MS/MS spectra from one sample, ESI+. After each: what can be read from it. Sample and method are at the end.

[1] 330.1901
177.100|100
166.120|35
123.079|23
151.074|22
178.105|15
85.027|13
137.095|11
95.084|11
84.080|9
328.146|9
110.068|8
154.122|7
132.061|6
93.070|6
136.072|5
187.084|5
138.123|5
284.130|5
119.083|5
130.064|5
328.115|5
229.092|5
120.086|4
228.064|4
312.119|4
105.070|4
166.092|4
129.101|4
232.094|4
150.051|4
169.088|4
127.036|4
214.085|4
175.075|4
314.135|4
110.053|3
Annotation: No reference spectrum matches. No confident formula. Low-mass fragments fit 93.070 C7H9+, 84.080 C5H10N+. RT = 2.6 min

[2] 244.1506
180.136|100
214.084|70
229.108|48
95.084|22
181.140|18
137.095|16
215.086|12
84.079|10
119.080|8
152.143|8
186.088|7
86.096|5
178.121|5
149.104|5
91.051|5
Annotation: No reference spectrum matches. No confident formula. Low-mass fragments fit 86.096 C5H12N+. RT = 1.5 min

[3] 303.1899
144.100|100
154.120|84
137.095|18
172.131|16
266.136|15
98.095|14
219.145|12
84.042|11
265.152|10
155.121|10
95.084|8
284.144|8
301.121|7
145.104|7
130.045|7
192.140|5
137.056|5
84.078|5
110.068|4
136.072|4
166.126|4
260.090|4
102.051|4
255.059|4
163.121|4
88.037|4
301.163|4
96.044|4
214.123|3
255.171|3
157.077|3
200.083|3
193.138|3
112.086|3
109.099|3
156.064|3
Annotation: Tentative composition C14H27N2O5+. Another ion of the same compound would help confirm this. Much of the strong signal is not assigned to this ion. RT = 2.5 min

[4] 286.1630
154.120|100
196.131|46 [C11H18NO2+]
166.121|35 [C10H16NO+]
220.132|29 [C13H18NO2+]
250.142|26 [C14H20NO3+]
138.126|19 [C9H16N+]
95.083|14
84.079|13
120.078|12
284.125|12
192.138|10 [C12H18NO+]
243.148|9
97.026|9
241.069|8
195.143|7
119.083|7
242.081|6
97.062|6
110.068|6
232.132|6 [C14H18NO2+]
267.167|6
226.120|6
86.095|6 [C5H12N+]
150.089|5
271.121|5
176.092|5 [C7H14NO4+]
239.116|5
270.075|5
152.104|5
213.075|5 [C10H13O5+]
284.156|5
99.077|5
Annotation: C14H24NO5+; most likely C14H23NO5 as [M+H]+. No structure assigned. RT = 2.8 min.
Candidates, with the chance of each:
  O=C1CC2(CCCCC2)CN1C1OC(CO)C(O)C1O as [M+H]+ (in silico) 0.12
  CC(C)CC1CC(=O)N(CC2(O)OCC(O)C(O)C2O)C1 as [M+H-H2O]+ 0.03
  something else 0.85

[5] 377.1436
233.163|100 [C14H21N2O+]
243.084|22
120.079|20
234.166|17
121.086|16 [C5H13O3+]
279.169|15
377.144|10 [precursor]
116.067|8
148.074|8
84.080|8 [C5H10N+]
136.072|8 [C3H10N3O3+]
166.082|7 [C4H12N3O4+]
217.096|5 [C12H13N2O2+]
375.149|4
172.084|4
180.102|4 [C10H14NO2+]
208.069|4
375.189|4
123.040|4
331.156|4
110.067|4
137.104|4
228.133|4
189.056|4
333.140|4
198.066|4
246.095|3
261.163|3
220.096|3
297.076|3
130.065|3
357.142|3
298.099|3
99.046|3
229.116|3
312.130|3
Annotation: Likely Riboflavin, Cc1cc2nc3c(=O)[nH]c(=O)nc-3n(CC(O)C(O)C(O)CO)c2cc1C (C17H20N4O6, [M+H]+). A better scan would help confirm this. RT = 2.8 min.
Candidates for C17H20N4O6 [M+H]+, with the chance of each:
  Riboflavin, Cc1cc2nc3c(=O)[nH]c(=O)nc-3n(CC(O)C(O)C(O)CO)c2cc1C 0.74
  Cc1cc2nc3[nH]c(=O)n(CC(O)C(O)C(O)CO)c(=O)c3nc2cc1C 0.05
  Cc1ccc2c(nc3c(=O)[nH]c(=O)nc-3n2CC(O)C(O)C(O)CO)c1C 0.04
  something else 0.17

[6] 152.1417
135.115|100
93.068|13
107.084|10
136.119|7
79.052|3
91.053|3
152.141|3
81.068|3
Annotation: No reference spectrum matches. No confident formula. Losses from the precursor: NH3 to 135.115, C2H7N to 107.084, C3H9N to 93.068. RT = 2.0 min

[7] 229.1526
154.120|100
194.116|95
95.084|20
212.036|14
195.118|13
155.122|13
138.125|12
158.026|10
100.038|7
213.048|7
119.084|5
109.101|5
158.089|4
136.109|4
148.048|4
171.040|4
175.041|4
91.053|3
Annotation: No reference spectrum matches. No confident formula. Losses from the precursor: H2O + NH3 to 194.116, C2H5NO2 to 154.120. RT = 1.8 min

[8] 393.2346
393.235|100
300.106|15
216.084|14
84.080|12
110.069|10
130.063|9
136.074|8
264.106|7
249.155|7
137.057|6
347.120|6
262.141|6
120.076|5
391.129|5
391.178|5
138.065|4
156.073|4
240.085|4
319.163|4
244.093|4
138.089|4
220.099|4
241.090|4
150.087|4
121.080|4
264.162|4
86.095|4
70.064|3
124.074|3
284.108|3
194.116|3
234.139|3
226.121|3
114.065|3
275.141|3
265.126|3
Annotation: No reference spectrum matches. No confident formula. Low-mass fragments fit 114.065 C4H8N3O+, 86.095 C5H12N+, 84.080 C5H10N+, 70.064 C4H8N+. RT = 2.7 min

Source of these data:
Organism or sample type: Homo sapiens
MS platform: maXis
Study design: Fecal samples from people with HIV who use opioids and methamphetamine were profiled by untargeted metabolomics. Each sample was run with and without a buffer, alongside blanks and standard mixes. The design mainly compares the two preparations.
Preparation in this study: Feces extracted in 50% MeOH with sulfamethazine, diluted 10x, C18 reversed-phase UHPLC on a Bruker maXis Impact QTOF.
Treatment: no buffer
Clinical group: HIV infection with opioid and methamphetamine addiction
Extract: 50% methanol
Method: C18 RP-UHPLC, Bruker maXis Impact
Material: feces
Title: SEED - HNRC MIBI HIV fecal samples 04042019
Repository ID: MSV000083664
